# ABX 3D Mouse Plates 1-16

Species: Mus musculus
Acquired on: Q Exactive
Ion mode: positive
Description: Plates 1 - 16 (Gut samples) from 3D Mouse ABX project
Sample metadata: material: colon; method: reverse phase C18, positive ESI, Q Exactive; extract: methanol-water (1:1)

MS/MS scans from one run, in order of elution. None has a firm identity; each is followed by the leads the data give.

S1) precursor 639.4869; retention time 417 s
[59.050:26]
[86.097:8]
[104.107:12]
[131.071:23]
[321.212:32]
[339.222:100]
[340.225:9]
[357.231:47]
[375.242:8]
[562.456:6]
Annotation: Fragments with one fitting formula: 131.071 C6H11O3+, 104.107 C5H14NO+, 86.097 C5H12N+, 59.050 C3H7O+. Formula: undetermined. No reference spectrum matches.

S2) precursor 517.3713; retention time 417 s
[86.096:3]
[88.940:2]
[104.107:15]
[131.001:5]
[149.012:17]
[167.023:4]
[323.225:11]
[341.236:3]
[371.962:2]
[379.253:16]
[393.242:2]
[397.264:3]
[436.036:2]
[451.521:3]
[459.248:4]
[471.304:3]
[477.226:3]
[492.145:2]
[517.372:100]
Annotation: Fragments with one fitting formula: 104.107 C5H14NO+, 86.096 C5H12N+. Formula: undetermined. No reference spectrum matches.

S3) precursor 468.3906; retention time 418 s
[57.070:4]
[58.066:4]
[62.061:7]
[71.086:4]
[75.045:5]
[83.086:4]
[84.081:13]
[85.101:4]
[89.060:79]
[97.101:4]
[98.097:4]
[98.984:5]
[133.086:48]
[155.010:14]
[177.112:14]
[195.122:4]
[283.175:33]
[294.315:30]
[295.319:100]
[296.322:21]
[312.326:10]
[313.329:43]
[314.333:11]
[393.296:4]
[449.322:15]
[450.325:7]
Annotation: Tentative composition C24H54NO7+. A better scan would help confirm this.

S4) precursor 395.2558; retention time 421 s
[55.055:4]
[57.034:4]
[57.070:6] C4H9+
[69.070:5] C5H9+
[73.090:4]
[81.070:6] C6H9+
[83.086:6] C6H11+
[85.102:5] C6H13+
[86.097:10]
[95.086:5] C7H11+
[97.101:8] C7H13+
[109.102:6] C8H13+
[111.117:5] C8H15+
[113.000:77] CH6O4P+
[120.154:4]
[132.102:6]
[132.823:4]
[169.026:100] C4H10O5P+
[202.075:5]
[335.165:5]
[337.182:20]
[355.193:6]
Annotation: A weak lead: LPA O-16:1, C19H39O6P, [M+H]+. A better scan would help confirm this. Estimated probability 0.51.

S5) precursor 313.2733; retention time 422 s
[57.070:57] C4H9+
[62.060:30]
[69.070:9] C5H9+
[71.086:47] C5H11+
[81.070:30] C6H9+
[83.086:12] C6H11+
[85.101:25] C6H13+
[95.086:26] C7H11+
[97.101:9] C7H13+
[109.101:14] C8H13+
[146.037:6]
[248.901:11]
[313.273:100] C19H37O3+ (precursor)
Annotation: Likely the lipid MG 16:0 (C19H38O4, [M+H-H2O]+). Estimated probability 0.80.

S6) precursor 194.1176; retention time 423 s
[58.066:21] C3H8N+ (C8H8O2 lost)
[111.968:12]
[112.967:7]
[129.979:6]
[130.967:6]
[135.044:63] C8H7O2+ (C3H9N lost)
[148.977:9]
[194.118:100] C11H16NO2+ (precursor)
Annotation: C11H16NO2+; most likely C11H16NO2 as [M]+. No structure assigned. Estimated probability 0.74.
Structure candidates for C11H16NO2 [M]+, most likely first: (4-carboxyphenyl)methyl-trimethylazanium, C[N+](C)(C)Cc1ccc(C(=O)O)cc1 0.51; other 0.49

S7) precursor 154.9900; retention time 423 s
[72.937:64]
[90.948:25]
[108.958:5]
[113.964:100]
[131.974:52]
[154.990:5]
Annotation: Reads as inorganic or metal-containing ion. Estimated probability 0.80.

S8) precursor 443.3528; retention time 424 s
[57.070:3]
[81.070:21] C6H9+
[95.086:20] C7H11+
[109.101:12] C8H13+
[123.117:12] C9H15+
[136.076:32]
[149.096:6] C10H13O+
[149.132:4]
[163.111:6] C11H15O+
[165.054:23] C9H9O3+
[165.091:100] C10H13O2+
[177.091:7] C11H13O2+
[182.082:28]
[191.106:5] C12H15O2+
[205.123:5] C13H17O2+
[216.759:3]
[263.313:3]
[443.351:6] C29H47O3+ (precursor)
Annotation: Tentative composition C29H47O3+. Estimated probability 0.59.
Structure candidates for C29H46O3 [M+H]+, most likely first: CC(C)=CCCC(C)=CCCC(C)=CCCC(C)(O)CCc1c(C)c(C)c(O)c(O)c1C 0.11; CC(C)=CCCC(C)=CCCC(C)=CCCC(C)(O)CCc1c(C)c(O)c(C)c(C)c1O 0.10; CC(C)=CCCC(C)=CCCC(C)=CCCC(C)(O)CCc1c(C)c(C)c(C)c(O)c1O 0.10; CCC(C)=CCCC(C)=CCCC(C)=CCC(C)(O)CCc1c(C)c(O)c(C)c(C)c1O 0.04; other 0.65

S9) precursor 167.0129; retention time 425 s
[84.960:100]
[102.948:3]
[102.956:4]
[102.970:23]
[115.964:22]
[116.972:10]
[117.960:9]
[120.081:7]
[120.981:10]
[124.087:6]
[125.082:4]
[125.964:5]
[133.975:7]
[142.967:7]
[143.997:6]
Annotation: Reads as inorganic or metal-containing ion. Estimated probability 0.80.

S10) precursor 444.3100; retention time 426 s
[71.086:3]
[81.070:5] C6H9+
[95.086:3]
[98.984:6]
[109.101:3]
[111.044:6] C6H7O2+
[123.044:100] C7H7O2+
[124.048:5]
[136.076:17] C8H10NO+
[137.059:4] C8H9O2+
[155.011:4]
[165.055:7] C9H9O3+
[165.091:18] C10H13O2+
[182.082:19] C9H12NO3+
[183.042:12]
[207.974:3]
Annotation: Tentative composition C27H42NO4+. A better scan would help confirm this. Estimated probability 0.74.

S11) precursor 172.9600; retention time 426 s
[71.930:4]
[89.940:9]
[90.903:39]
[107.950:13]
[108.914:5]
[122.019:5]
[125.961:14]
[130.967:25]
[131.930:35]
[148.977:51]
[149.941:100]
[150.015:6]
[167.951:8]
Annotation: Reads as inorganic or metal-containing ion. Estimated probability 0.80.

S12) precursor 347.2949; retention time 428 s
[123.044:100] C7H7O2+
[347.297:10] C23H39O2+ (precursor)
Annotation: Tentative composition C23H39O2+. Estimated probability 0.82.
Structure candidates for C23H38O2 [M+H]+, most likely first: hexadecyl benzoate, CCCCCCCCCCCCCCCCOC(=O)c1ccccc1 0.22; 4-[(Z)-heptadec-10-enyl]benzene-1,2-diol, CCCCCCC=CCCCCCCCCCc1ccc(O)c(O)c1 0.06; hexadecan-2-yl benzoate, CCCCCCCCCCCCCCC(C)OC(=O)c1ccccc1 0.04; other 0.68

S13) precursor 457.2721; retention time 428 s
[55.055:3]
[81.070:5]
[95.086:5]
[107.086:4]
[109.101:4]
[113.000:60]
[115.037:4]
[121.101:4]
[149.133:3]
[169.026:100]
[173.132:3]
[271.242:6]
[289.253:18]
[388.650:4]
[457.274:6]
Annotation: Fragments with one fitting formula: 81.070 C6H9+. Candidate ion formulas, none certain: C24H42O6P+, score 0.48. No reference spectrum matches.

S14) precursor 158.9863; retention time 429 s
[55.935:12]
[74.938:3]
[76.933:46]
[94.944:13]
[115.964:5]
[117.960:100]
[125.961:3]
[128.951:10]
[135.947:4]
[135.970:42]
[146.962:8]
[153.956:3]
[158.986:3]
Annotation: Reads as inorganic or metal-containing ion. Estimated probability 0.80.

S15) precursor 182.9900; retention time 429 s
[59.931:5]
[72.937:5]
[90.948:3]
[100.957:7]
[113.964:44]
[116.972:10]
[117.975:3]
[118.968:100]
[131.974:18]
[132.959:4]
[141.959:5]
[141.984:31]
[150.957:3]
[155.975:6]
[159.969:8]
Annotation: Reads as inorganic or metal-containing ion. Estimated probability 0.80.

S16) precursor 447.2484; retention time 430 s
[52.052:4]
[57.070:7] C4H9+
[66.014:4]
[67.055:4] C5H7+
[71.086:5] C5H11+
[85.101:4] C6H13+
[134.982:61] CH5NaO4P+
[209.019:7] C4H11NaO6P+
[311.724:5]
[313.274:26] C19H37O3+ (CH4NaO4P lost)
[353.270:4]
[370.277:5]
[395.343:4]
[407.724:4]
[429.237:5] C20H39NaO6P+ (H2O lost)
[447.248:100] C20H41NaO7P+ (precursor)
Annotation: [M+Na]+ of C20H41O7P; a weak lead is CCCCCCCCCCCCCCCC(=O)OCC(O)COP(=O)(O)OC or something close to it. Class: Glycerophospholipids. Estimated probability 0.55.
Structure candidates for C20H41O7P [M+Na]+, most likely first: CCCCCCCCCCCCCCCC(=O)OCC(O)COP(=O)(O)OC 0.55; CCCCCCCCCCCCCCCC(=O)OC(CO)COP(=O)(O)OC (in silico) 0.05; other 0.40

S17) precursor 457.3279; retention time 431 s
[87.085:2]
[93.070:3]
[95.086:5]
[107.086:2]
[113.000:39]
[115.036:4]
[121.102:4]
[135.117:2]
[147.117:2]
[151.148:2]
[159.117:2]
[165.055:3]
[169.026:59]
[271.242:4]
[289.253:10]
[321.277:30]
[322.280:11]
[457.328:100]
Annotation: Fragments with one fitting formula: 121.102 C9H13+, 95.086 C7H11+, 93.070 C7H9+. Candidate ion formulas, none certain: C27H46NaO4+, score 0.09. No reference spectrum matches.

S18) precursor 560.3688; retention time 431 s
[54.992:4]
[86.096:19] C5H12N+
[104.107:100] C5H14NO+
[146.982:9] C2H5NaO4P+
[240.956:5]
[280.936:5]
[501.294:32] C24H47NaO7P+ (C3H9N lost)
[542.715:6]
[560.362:5]
Annotation: Likely the lipid LPC 19:0 (C27H56NO7P, [M+Na]+). Estimated probability 0.88.

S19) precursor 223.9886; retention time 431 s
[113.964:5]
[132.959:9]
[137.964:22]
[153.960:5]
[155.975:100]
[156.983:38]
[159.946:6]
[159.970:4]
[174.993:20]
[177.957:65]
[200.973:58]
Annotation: Reads as inorganic or metal-containing ion. Estimated probability 0.80.
